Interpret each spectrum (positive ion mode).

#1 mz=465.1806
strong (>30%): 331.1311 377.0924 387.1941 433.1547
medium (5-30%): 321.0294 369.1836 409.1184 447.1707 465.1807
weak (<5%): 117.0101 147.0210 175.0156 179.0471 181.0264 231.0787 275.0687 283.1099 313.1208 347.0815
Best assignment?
Precursor loses CH4O to 433.1547, C4H8 to 409.1184. Ranked ion formulas (unconfirmed): C20H35O8P2+ (100% of fragment height). Top candidate: [M+H]+ of C20H34O8P2. Assuming C20H35O8P2+: fragment formulas: 447.1707 C20H33O7P2+, 433.1547 C19H31O7P2+, 409.1184 C16H27O8P2+, 377.0924 C15H23O7P2+, 369.1836 C19H30O5P+, 321.0294 C11H15O7P2+, 313.1208 C15H22O5P+, 181.0264 C5H10O5P+. Observed at 4.0 min.

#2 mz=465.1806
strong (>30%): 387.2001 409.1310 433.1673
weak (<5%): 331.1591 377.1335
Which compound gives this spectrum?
Ranked ion formulas (unconfirmed): C29H25N2O4+ (83% of fragment height). Observed at 4.1 min.

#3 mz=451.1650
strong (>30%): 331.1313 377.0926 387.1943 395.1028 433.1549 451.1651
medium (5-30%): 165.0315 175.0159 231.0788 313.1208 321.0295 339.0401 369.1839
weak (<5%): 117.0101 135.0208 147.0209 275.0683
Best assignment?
Precursor loses H2O to 433.1549, C4H8 to 395.1028. Ranked ion formulas (unconfirmed): C19H33O8P2+ (98% of fragment height); C24H29NaO5P+ (100% of fragment height). Top candidate: [M+H]+ of C19H32O8P2. Assuming C19H33O8P2+: peaks explained: 433.1549 C19H31O7P2+, 395.1028 C15H25O8P2+, 377.0926 C15H23O7P2+, 369.1839 C19H30O5P+, 339.0401 C11H17O8P2+, 321.0295 C11H15O7P2+, 313.1208 C15H22O5P+, 231.0788 C10H16O4P+, 175.0159 C6H8O4P+, 165.0315 C5H10O4P+. Observed at 4.1 min.

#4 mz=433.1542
strong (>30%): 377.0924 [C15H23O7P2+ loss of C4H8] 433.1545 [C19H31O7P2+ precursor]
medium (5-30%): 117.0101 147.0210 [C5H8O3P+] 321.0296 [C11H15O7P2+] 347.0818 [C14H21O6P2+ loss of C5H10O]
weak (<5%): 165.0315 [C5H10O4P+] 175.0157 [C6H8O4P+] 227.0474 231.0786 241.0629 244.9980 [C5H11O7P2+] 332.1348
What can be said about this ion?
Best ion formula, uncertain: C19H31O7P2+. (p = 0.54). Observed at 4.1 min.
Structure candidates for C19H30O7P2 [M+H]+, most likely first: CC(C)(C)c1ccc(OP2(=O)OCC3(COP(=O)(O)C3)CO2)c(C(C)(C)C)c1 (in silico) (16%); other (84%)

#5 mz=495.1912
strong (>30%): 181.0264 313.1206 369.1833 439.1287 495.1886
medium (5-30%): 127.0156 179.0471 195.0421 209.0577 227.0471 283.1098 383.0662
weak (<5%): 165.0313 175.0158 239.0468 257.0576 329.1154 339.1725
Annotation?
Precursor loses C4H8 to 439.1287. Ranked ion formulas (unconfirmed): C21H37O9P2+ (100% of fragment height). Top candidate: [M+H]+ of C21H36O9P2. Assuming C21H37O9P2+: fragment formulas: 439.1287 C17H29O9P2+, 383.0662 C13H21O9P2+, 369.1833 C19H30O5P+, 313.1206 C15H22O5P+, 283.1098 C14H20O4P+, 227.0471 C10H12O4P+, 209.0577 C7H14O5P+, 195.0421 C6H12O5P+, 181.0264 C5H10O5P+, 179.0471 C6H12O4P+, 127.0156 C2H8O4P+. Observed at 4.1 min.

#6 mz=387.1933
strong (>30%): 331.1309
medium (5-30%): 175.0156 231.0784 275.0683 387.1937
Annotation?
Precursor loses C4H8 to 331.1309. Ranked ion formulas (unconfirmed): C19H32O6P+ (100% of fragment height); C24H28NaO3+ (100% of fragment height). Assuming C19H32O6P+: fragment formulas: 331.1309 C15H24O6P+, 275.0683 C11H16O6P+, 231.0784 C10H16O4P+, 175.0156 C6H8O4P+. Observed at 4.2 min.

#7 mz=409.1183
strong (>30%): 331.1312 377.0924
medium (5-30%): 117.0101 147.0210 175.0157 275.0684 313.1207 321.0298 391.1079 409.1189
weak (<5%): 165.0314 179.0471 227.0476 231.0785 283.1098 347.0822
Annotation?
Reads as metal adduct ion. (p = 0.80). Observed at 4.2 min.

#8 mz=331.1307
strong (>30%): 175.0158 [C6H8O4P+] 331.1312 [C15H24O6P+ precursor]
medium (5-30%): 101.0598 [C5H9O2+] 227.0475 [C10H12O4P+] 231.0786 [C10H16O4P+] 275.0687 [C11H16O6P+ loss of C4H8]
weak (<5%): 181.0265
What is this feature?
Best ion formula, uncertain: C15H24O6P+. (p = 0.50). Observed at 4.3 min.
Structure candidates for C15H23O6P [M+H]+, most likely first: CCCCOP(=O)(OCC1(CO)COC1)Oc1ccccc1 (in silico) (15%); other (85%)

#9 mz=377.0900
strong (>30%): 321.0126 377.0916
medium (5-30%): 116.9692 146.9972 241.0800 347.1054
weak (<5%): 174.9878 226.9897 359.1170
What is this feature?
Probably not a sample metabolite as such: calcium adduct ion, CaC17H21O7+. This scan alone may not settle the call. (p = 0.74). Observed at 4.3 min.

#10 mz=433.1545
strong (>30%): 377.0926 [C15H23O7P2+ loss of C4H8] 433.1548 [C19H31O7P2+ precursor]
medium (5-30%): 117.0102 147.0210 [C5H8O3P+] 321.0296 [C11H15O7P2+] 347.0819 [C14H21O6P2+ loss of C5H10O]
weak (<5%): 165.0316 [C5H10O4P+] 175.0159 [C6H8O4P+] 231.0789 241.0632 244.9981 [C5H11O7P2+]
Annotation?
Best ion formula, uncertain: C19H31O7P2+. (p = 0.54). Observed at 4.3 min.
Structure candidates for C19H30O7P2 [M+H]+, most likely first: CC(C)(C)c1ccc(OP2(=O)OCC3(COP(=O)(O)C3)CO2)c(C(C)(C)C)c1 (in silico) (16%); other (84%)

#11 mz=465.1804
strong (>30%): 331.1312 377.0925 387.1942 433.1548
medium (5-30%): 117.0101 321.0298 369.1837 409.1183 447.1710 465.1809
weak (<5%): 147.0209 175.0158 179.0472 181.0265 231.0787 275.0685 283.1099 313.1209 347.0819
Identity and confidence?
Precursor loses CH4O to 433.1548, C4H8 to 409.1183. Ranked ion formulas (unconfirmed): C20H35O8P2+ (100% of fragment height). Top candidate: [M+H]+ of C20H34O8P2. Assuming C20H35O8P2+: fragments: 447.1710 C20H33O7P2+, 433.1548 C19H31O7P2+, 409.1183 C16H27O8P2+, 377.0925 C15H23O7P2+, 369.1837 C19H30O5P+, 321.0298 C11H15O7P2+, 313.1209 C15H22O5P+, 181.0265 C5H10O5P+. Observed at 4.3 min.

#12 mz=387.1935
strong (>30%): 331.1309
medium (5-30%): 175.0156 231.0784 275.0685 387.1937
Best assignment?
Precursor loses C4H8 to 331.1309. Ranked ion formulas (unconfirmed): C19H32O6P+ (100% of fragment height); C24H28NaO3+ (100% of fragment height). Assuming C19H32O6P+: fragment formulas: 331.1309 C15H24O6P+, 275.0685 C11H16O6P+, 231.0784 C10H16O4P+, 175.0156 C6H8O4P+. Observed at 4.4 min.

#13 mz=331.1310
strong (>30%): 175.0159 [C6H8O4P+] 331.1313 [C15H24O6P+ precursor]
medium (5-30%): 101.0598 [C5H9O2+] 227.0475 [C10H12O4P+] 231.0787 [C10H16O4P+] 275.0687 [C11H16O6P+ loss of C4H8]
weak (<5%): 181.0265
Annotation?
Best ion formula, uncertain: C15H24O6P+. (p = 0.50). Observed at 4.4 min.
Structure candidates for C15H23O6P [M+H]+, most likely first: CCCCOP(=O)(OCC1(CO)COC1)Oc1ccccc1 (in silico) (15%); other (85%)

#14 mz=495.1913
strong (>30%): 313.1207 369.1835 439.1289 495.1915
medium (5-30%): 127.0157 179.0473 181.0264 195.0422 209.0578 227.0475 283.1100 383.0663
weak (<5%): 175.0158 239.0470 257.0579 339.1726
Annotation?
Precursor loses C4H8 to 439.1289. Ranked ion formulas (unconfirmed): C21H37O9P2+ (100% of fragment height). Top candidate: [M+H]+ of C21H36O9P2. Assuming C21H37O9P2+: main product ions: 439.1289 C17H29O9P2+, 383.0663 C13H21O9P2+, 369.1835 C19H30O5P+, 313.1207 C15H22O5P+, 283.1100 C14H20O4P+, 227.0475 C10H12O4P+, 209.0578 C7H14O5P+, 195.0422 C6H12O5P+, 181.0264 C5H10O5P+, 179.0473 C6H12O4P+, 127.0157 C2H8O4P+. Observed at 4.5 min.

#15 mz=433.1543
strong (>30%): 117.0101 377.0924 [C15H23O7P2+ loss of C4H8] 433.1545 [C19H31O7P2+ precursor]
medium (5-30%): 147.0209 [C5H8O3P+] 321.0295 [C11H15O7P2+] 347.0817 [C14H21O6P2+ loss of C5H10O]
weak (<5%): 165.0314 [C5H10O4P+] 175.0157 [C6H8O4P+] 227.0475 231.0785 241.0632 [C11H14O4P+] 244.9978 [C5H11O7P2+] 332.1345 388.1984
Which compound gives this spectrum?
Best ion formula, uncertain: C19H31O7P2+. (p = 0.54). Observed at 4.5 min.
Structure candidates for C19H30O7P2 [M+H]+, most likely first: CC(C)(C)c1ccc(OP2(=O)OCC3(COP(=O)(O)C3)CO2)c(C(C)(C)C)c1 (in silico) (16%); other (84%)

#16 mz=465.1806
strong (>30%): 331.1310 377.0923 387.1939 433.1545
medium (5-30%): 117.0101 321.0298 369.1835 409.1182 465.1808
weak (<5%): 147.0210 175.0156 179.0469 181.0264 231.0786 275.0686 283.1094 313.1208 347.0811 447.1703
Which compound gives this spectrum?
Precursor loses CH4O to 433.1545, C4H8 to 409.1182. Ranked ion formulas (unconfirmed): C20H35O8P2+ (100% of fragment height). Top candidate: [M+H]+ of C20H34O8P2. Assuming C20H35O8P2+: fragments: 447.1703 C20H33O7P2+, 433.1545 C19H31O7P2+, 409.1182 C16H27O8P2+, 377.0923 C15H23O7P2+, 369.1835 C19H30O5P+, 321.0298 C11H15O7P2+, 313.1208 C15H22O5P+, 181.0264 C5H10O5P+. Observed at 4.5 min.

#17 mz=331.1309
strong (>30%): 175.0157 [C6H8O4P+] 331.1310 [C15H24O6P+ precursor]
medium (5-30%): 101.0597 [C5H9O2+] 227.0473 [C10H12O4P+] 231.0785 [C10H16O4P+] 275.0685 [C11H16O6P+ loss of C4H8]
weak (<5%): 181.0265
What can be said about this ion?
Best ion formula, uncertain: C15H24O6P+. (p = 0.50). Observed at 4.6 min.
Structure candidates for C15H23O6P [M+H]+, most likely first: CCCCOP(=O)(OCC1(CO)COC1)Oc1ccccc1 (in silico) (15%); other (85%)

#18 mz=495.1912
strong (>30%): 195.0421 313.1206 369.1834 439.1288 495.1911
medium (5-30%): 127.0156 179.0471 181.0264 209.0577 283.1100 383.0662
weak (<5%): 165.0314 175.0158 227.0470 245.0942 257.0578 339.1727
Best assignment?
Precursor loses C4H8 to 439.1288. Ranked ion formulas (unconfirmed): C21H37O9P2+ (98% of fragment height). Top candidate: [M+H]+ of C21H36O9P2. Assuming C21H37O9P2+: fragment formulas: 439.1288 C17H29O9P2+, 383.0662 C13H21O9P2+, 369.1834 C19H30O5P+, 313.1206 C15H22O5P+, 283.1100 C14H20O4P+, 227.0470 C10H12O4P+, 209.0577 C7H14O5P+, 195.0421 C6H12O5P+, 181.0264 C5H10O5P+, 179.0471 C6H12O4P+, 165.0314 C5H10O4P+, 127.0156 C2H8O4P+. Observed at 4.6 min.

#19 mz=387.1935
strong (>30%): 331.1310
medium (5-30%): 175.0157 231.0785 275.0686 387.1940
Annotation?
Precursor loses C4H8 to 331.1310. Ranked ion formulas (unconfirmed): C19H32O6P+ (100% of fragment height); C24H28NaO3+ (100% of fragment height). Assuming C19H32O6P+: fragments: 331.1310 C15H24O6P+, 275.0686 C11H16O6P+, 231.0785 C10H16O4P+, 175.0157 C6H8O4P+. Observed at 4.6 min.

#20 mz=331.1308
strong (>30%): 175.0158 [C6H8O4P+] 331.1312 [C15H24O6P+ precursor]
medium (5-30%): 101.0597 [C5H9O2+] 227.0474 [C10H12O4P+] 231.0786 [C10H16O4P+] 275.0685 [C11H16O6P+ loss of C4H8]
weak (<5%): 181.0263
Which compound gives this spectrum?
Best ion formula, uncertain: C15H24O6P+. (p = 0.50). Observed at 4.7 min.
Structure candidates for C15H23O6P [M+H]+, most likely first: CCCCOP(=O)(OCC1(CO)COC1)Oc1ccccc1 (in silico) (15%); other (85%)

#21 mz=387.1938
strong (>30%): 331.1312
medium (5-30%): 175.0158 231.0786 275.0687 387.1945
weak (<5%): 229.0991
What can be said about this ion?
Precursor loses C4H8 to 331.1312. Ranked ion formulas (unconfirmed): C19H32O6P+ (100% of fragment height). Observed at 4.8 min.

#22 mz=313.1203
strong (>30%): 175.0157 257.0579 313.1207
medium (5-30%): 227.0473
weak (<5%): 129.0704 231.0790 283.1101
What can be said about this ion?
Precursor loses C4H8 to 257.0579. Ranked ion formulas (unconfirmed): C15H22O5P+ (93% of fragment height); C20H18NaO2+ (93% of fragment height); C16H22ClO4+ (93% of fragment height). Top candidate: [M+H]+ of C15H21O5P. Assuming C15H22O5P+: fragments: 283.1101 C14H20O4P+, 257.0579 C11H14O5P+, 231.0790 C10H16O4P+, 227.0473 C10H12O4P+, 175.0157 C6H8O4P+, 129.0704 C10H9+. Observed at 4.8 min.

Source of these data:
Mass spectrometer: LTQ Velos ETD
Study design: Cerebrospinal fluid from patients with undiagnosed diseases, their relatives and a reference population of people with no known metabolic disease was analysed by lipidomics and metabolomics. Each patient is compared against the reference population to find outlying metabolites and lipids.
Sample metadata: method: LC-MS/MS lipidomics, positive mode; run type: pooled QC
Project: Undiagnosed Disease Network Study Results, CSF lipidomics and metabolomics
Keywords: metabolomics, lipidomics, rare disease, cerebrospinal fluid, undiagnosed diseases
